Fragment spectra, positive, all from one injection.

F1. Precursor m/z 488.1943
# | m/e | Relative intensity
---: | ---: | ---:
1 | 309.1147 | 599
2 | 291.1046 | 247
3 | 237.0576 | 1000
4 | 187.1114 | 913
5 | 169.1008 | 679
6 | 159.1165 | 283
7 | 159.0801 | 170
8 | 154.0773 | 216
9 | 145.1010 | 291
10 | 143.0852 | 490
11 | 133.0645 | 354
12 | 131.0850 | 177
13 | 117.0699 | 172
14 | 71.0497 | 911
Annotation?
Formula candidates: C22H34NO9S+ (100% of fragment height). Assuming C22H34NO9S+: assigned ions: 309.1147 C16H21O4S+, 291.1046 C16H19O3S+, 237.0576 C12H13O3S+, 187.1114 C13H15O+, 169.1008 C13H13+, 159.1165 C12H15+, 159.0801 C11H11O+, 145.1010 C11H13+, 143.0852 C11H11+, 133.0645 C9H9O+, 131.0850 C10H11+, 117.0699 C9H9+, 71.0497 C4H7O+. RT = 337 s

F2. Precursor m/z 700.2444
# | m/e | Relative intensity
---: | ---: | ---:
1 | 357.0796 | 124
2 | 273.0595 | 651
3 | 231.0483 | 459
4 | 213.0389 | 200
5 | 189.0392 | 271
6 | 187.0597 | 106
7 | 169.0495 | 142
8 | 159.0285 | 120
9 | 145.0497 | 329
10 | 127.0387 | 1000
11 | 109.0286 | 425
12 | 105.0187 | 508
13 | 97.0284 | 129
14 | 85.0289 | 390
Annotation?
C31H42NO17+; most likely C31H38O17 as [M+NH4]+. No structure assigned. Confidence 0.82. RT = 366 s.
Peak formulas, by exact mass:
m/z 85.0289 C4H5O2+
m/z 97.0284 C5H5O2+
m/z 105.0187 C3H5O4+
m/z 109.0286 C6H5O2+
m/z 127.0387 C6H7O3+
m/z 145.0497 C6H9O4+
m/z 159.0285 C6H7O5+
m/z 169.0495 C8H9O4+
m/z 187.0597 C8H11O5+
m/z 189.0392 C7H9O6+
m/z 213.0389 C9H9O6+
m/z 273.0595 C11H13O8+

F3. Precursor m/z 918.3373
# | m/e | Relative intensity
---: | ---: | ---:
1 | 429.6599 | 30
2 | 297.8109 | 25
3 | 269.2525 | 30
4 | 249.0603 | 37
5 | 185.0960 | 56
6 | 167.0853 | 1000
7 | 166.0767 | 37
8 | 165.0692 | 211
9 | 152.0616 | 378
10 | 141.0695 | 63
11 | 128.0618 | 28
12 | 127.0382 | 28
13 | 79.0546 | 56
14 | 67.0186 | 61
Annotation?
C44H56NO20+; most likely C22H26O10 as [2M+NH4]+. No structure assigned. This ion alone may not settle the call. Confidence 0.81. RT = 342 s.
Peak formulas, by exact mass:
m/z 67.0186 C4H3O+
m/z 79.0546 C6H7+
m/z 141.0695 C11H9+
m/z 152.0616 C12H8+•
m/z 165.0692 C13H9+
m/z 167.0853 C13H11+
m/z 185.0960 C13H13O+

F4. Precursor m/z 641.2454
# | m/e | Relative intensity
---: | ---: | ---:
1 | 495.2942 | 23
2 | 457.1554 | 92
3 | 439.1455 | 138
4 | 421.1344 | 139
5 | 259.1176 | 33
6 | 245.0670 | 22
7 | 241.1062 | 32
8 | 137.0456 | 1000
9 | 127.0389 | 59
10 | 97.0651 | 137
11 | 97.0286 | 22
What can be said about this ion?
Ion formula probably C30H41O15+. This ion alone may not settle the call. Confidence 0.54. RT = 340 s.
Peak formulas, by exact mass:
m/z 97.0651 C6H9O+
m/z 127.0389 C6H7O3+
m/z 137.0456 C4H9O5+
m/z 421.1344 C17H25O12+
m/z 439.1455 C17H27O13+
m/z 457.1554 C17H29O14+ (C13H12O lost)

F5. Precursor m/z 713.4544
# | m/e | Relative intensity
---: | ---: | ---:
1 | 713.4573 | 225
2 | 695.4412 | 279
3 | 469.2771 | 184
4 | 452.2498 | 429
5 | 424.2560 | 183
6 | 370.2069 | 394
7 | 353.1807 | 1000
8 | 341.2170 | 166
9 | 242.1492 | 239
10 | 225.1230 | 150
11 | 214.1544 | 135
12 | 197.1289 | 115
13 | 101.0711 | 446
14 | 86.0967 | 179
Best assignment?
Low-mass fragments fit 101.0711 C4H9N2O+, 86.0967 C5H12N+. RT = 312 s

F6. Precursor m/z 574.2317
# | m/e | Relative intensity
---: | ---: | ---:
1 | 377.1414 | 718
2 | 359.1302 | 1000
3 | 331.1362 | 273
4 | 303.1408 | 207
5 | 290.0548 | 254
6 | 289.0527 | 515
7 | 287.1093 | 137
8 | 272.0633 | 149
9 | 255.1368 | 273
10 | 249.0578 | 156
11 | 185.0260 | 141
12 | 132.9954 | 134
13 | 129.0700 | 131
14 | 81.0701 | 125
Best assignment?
Low-mass fragments fit 129.0700 C10H9+, 81.0701 C6H9+. RT = 365 s

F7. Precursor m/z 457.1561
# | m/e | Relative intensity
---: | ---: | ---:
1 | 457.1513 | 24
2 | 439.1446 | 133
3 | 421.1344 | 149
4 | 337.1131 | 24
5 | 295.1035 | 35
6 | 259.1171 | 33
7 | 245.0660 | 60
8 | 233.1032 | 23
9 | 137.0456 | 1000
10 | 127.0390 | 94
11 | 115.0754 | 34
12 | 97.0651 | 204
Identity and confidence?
C18H25N4O10+; most likely C18H24N4O10 as [M+H]+. No structure assigned. Confidence 0.73. RT = 338 s.
Peak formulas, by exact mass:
m/z 97.0651 C6H9O+
m/z 127.0390 C6H7O3+
m/z 137.0456 C5H5N4O+
m/z 421.1344 C18H21N4O8+ (2 H2O lost)
m/z 439.1446 C18H23N4O9+ (H2O lost)

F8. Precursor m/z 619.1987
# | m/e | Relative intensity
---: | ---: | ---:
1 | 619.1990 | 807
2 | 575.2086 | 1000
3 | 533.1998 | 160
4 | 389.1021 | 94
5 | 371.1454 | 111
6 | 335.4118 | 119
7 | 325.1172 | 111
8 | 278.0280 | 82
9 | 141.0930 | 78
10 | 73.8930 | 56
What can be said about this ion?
Ion formula probably C28H36NaO14+. Confidence 0.59. RT = 354 s.
Peak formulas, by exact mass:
m/z 371.1454 C19H24NaO6+
m/z 533.1998 C25H34NaO11+ (C3H2O3 lost)
m/z 575.2086 C27H36NaO12+ (CO2 lost)
m/z 619.1990 precursor

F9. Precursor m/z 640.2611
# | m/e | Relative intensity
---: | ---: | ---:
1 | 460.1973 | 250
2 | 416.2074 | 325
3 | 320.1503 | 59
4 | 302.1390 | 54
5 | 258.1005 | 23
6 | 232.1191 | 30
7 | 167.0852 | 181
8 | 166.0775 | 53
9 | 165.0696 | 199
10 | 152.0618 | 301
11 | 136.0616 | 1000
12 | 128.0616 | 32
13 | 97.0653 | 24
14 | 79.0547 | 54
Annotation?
Ion formula probably C30H42NO14+. A better scan would help confirm this. Confidence 0.89. RT = 332 s.
Peak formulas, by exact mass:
m/z 79.0547 C6H7+
m/z 152.0618 C12H8+•
m/z 165.0696 C13H9+
m/z 167.0852 C13H11+
m/z 302.1390 C17H20NO4+
m/z 320.1503 C17H22NO5+
m/z 416.2074 C23H30NO6+
m/z 460.1973 C24H30NO8+ (C6H12O6 lost)

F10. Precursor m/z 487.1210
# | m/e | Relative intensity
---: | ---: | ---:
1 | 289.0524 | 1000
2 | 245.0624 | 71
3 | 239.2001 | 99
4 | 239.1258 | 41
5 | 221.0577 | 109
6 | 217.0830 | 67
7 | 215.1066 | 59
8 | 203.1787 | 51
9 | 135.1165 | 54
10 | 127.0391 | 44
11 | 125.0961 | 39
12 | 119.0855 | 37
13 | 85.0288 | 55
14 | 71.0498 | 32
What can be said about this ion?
Ion formula probably C22H24NaO11+. Confidence 0.55. RT = 333 s.
Peak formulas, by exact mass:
m/z 85.0288 C4H5O2+
m/z 127.0391 C6H7O3+
m/z 135.1165 C10H15+
m/z 215.1066 C14H15O2+
m/z 217.0830 C11H14NaO3+
m/z 221.0577 C13H10NaO2+
m/z 245.0624 C8H14NaO7+
m/z 289.0524 C9H14NaO9+ (C13H10O2 lost)

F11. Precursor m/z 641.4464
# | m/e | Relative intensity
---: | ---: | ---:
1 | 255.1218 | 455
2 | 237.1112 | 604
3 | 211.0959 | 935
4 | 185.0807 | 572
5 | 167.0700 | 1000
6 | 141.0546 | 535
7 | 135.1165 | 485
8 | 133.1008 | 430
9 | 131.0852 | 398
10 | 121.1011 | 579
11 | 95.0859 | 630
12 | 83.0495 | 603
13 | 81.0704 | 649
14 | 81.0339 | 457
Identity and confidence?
Formula candidates: C32H65O12+ (96% of fragment height). If right, neutral C32H64O12, [M+H]+. Assuming C32H65O12+: peaks explained: 255.1218 C13H19O5+, 237.1112 C13H17O4+, 211.0959 C11H15O4+, 185.0807 C9H13O4+, 167.0700 C9H11O3+, 141.0546 C7H9O3+, 135.1165 C10H15+, 133.1008 C10H13+, 131.0852 C10H11+, 121.1011 C9H13+, 95.0859 C7H11+, 83.0495 C5H7O+, 81.0704 C6H9+, 81.0339 C5H5O+. RT = 323 s

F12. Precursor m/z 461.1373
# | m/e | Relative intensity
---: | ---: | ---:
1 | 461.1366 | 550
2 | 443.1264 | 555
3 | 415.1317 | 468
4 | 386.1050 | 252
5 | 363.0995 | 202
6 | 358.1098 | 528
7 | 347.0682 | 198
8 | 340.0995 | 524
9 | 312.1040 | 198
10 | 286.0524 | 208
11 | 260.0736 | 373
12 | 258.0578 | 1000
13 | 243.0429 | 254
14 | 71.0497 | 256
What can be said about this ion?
Mass differences fit H2O to 443.1264, CH2O2 to 415.1317, C2H5NO2 to 386.1050, C8H13NO5 to 258.0578. Formula candidates: C22H25N2O7S+ (100% of fragment height); C16H26N2NaO12+ (100% of fragment height). If right, neutral C22H24N2O7S, [M+H]+. Assuming C22H25N2O7S+: assigned ions: 443.1264 C22H23N2O6S+, 415.1317 C21H23N2O5S+, 386.1050 C20H20NO5S+, 358.1098 C19H20NO4S+, 340.0995 C19H18NO3S+, 312.1040 C18H18NO2S+, 286.0524 C15H12NO3S+, 260.0736 C14H14NO2S+, 258.0578 C14H12NO2S+, 243.0429 C9H11N2O4S+, 71.0497 C4H7O+. RT = 361 s

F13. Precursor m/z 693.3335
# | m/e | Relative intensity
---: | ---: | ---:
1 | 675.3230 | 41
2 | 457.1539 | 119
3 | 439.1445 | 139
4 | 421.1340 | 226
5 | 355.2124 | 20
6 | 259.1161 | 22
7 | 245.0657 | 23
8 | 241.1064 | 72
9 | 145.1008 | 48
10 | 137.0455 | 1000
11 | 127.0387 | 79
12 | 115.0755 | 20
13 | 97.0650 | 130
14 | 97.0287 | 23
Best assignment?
Formula candidates: C33H57O11S2+ (97% of fragment height). If right, neutral C33H56O11S2, [M+H]+. Assuming C33H57O11S2+: fragments: 675.3230 C33H55O10S2+, 457.1539 C21H29O9S+, 439.1445 C18H31O8S2+, 421.1340 C18H29O7S2+, 241.1064 C12H17O5+, 145.1008 C11H13+, 127.0387 C6H7O3+, 97.0650 C6H9O+. RT = 319 s

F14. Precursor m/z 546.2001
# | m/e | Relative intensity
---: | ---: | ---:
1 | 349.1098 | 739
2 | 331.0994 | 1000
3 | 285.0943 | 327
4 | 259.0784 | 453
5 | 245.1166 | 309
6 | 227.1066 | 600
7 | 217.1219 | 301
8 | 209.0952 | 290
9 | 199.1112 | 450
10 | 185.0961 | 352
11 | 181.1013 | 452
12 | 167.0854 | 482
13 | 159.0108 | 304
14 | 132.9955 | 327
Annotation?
C24H36NO11S+; most likely C24H32O11S as [M+NH4]+. No structure assigned. Confidence 0.98. RT = 330 s.
Peak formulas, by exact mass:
m/z 132.9955 C4H5O3S+
m/z 159.0108 C6H7O3S+
m/z 167.0854 C13H11+
m/z 181.1013 C14H13+
m/z 185.0961 C13H13O+
m/z 199.1112 C14H15O+
m/z 209.0952 C15H13O+
m/z 217.1219 C14H17O2+
m/z 227.1066 C15H15O2+
m/z 245.1166 C15H17O3+
m/z 259.0784 C15H15O2S+
m/z 285.0943 C17H17O2S+
m/z 349.1098 C18H21O5S+ (C6H15NO6 lost)

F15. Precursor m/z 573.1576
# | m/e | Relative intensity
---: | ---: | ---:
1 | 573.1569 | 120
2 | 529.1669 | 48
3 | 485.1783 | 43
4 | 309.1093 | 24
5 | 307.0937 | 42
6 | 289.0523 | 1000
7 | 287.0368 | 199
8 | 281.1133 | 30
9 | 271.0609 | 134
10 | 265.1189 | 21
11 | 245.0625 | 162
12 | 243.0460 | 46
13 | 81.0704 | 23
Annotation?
C26H30NaO13+; most likely C26H30O13 as [M+Na]+. No structure assigned. Confidence 0.89. RT = 364 s.
Peak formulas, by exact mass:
m/z 245.0625 C8H14NaO7+
m/z 271.0609 C15H11O5+
m/z 287.0368 C9H12NaO9+
m/z 289.0523 C9H14NaO9+
m/z 307.0937 C17H16NaO4+
m/z 485.1783 C24H30NaO9+ (C2O4 lost)
m/z 529.1669 C25H30NaO11+ (CO2 lost)
m/z 573.1569 precursor

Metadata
Source: Chamaemelum nobile
Instrument: Orbitrap Fusion
Study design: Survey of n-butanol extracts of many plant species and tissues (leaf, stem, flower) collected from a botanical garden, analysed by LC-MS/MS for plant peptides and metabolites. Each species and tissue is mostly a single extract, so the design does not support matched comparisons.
Setting: botanical garden, adult live plants
Material: flower
Project: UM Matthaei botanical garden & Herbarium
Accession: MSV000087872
